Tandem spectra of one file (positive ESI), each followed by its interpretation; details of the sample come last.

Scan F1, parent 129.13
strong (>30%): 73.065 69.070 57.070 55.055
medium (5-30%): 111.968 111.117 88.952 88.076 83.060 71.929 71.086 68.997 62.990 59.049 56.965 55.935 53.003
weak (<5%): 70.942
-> Unknown. Retention time: 29.1 min.

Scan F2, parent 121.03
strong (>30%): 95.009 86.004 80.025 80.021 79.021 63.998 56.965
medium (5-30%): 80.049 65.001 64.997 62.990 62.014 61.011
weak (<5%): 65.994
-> Not annotated. Retention time: 29.1 min.

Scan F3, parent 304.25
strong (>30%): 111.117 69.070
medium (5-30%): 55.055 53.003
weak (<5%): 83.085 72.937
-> Fragments with one fitting formula: 111.117 C8H15+, 69.070 C5H9+, 55.055 C4H7+. Retention time: 29.0 min.

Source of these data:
MS platform: Q Exactive
Method: MS/MS fragmentation, positive mode
Run type: standard
Material: metabolite standard mixture 3 (sugars, organic acids, phosphates, nucleotides)
Study: Glasgow Polyomics Metabolite Standards (mainly amino acid, sugar, nucleotide, and TCA cycle metabolism) measured with pHILIC and HILIC gradients
